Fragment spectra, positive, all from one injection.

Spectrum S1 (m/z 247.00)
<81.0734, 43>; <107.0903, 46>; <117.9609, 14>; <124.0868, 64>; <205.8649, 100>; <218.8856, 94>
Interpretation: Likely inorganic or metal-containing ion. Estimated probability 0.80. Retention time: 15.8 min.

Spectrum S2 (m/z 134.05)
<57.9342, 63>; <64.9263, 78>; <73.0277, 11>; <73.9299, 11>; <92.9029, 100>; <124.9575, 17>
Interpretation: Likely inorganic or metal-containing ion. Estimated probability 0.80. Retention time: 15.8 min.

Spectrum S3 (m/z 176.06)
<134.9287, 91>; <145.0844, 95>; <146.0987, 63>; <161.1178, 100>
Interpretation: Likely inorganic or metal-containing ion. This scan alone may not settle the call. Estimated probability 0.78. Retention time: 15.8 min.

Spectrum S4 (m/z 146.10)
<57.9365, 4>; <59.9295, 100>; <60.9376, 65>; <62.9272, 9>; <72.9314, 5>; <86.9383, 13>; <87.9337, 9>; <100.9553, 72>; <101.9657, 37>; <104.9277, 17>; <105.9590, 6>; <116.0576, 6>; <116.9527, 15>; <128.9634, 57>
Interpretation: Likely inorganic or metal-containing ion. Estimated probability 0.80. Retention time: 15.8 min.

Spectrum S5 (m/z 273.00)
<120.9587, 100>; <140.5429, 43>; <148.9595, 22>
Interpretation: Likely inorganic or metal-containing ion. This scan alone may not settle the call. Estimated probability 0.78. Retention time: 15.9 min.

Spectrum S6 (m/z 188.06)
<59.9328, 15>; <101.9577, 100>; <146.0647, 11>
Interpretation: Likely inorganic or metal-containing ion. This scan alone may not settle the call. Estimated probability 0.78. Retention time: 15.9 min.

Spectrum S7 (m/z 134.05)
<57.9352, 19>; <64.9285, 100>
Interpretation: Likely inorganic or metal-containing ion. This scan alone may not settle the call. Estimated probability 0.78. Retention time: 15.9 min.

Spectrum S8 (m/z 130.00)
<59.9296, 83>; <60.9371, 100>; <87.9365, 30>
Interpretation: Likely inorganic or metal-containing ion. This scan alone may not settle the call. Estimated probability 0.78. Retention time: 15.9 min.

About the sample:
Source: Mus musculus
Instrument: ABI Sciex 5600 TripleTOF
Preparation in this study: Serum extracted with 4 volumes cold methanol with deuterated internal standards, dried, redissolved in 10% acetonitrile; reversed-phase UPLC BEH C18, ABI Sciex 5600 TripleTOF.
This injection: treatment: none (chow diet); material: serum; genotype: Ahr heterozygous (Ahr+/-); chromatography: Reversed phase; ACQUITY UPLC BEH C18 (100 x 2.1mm,1.7um)
Project: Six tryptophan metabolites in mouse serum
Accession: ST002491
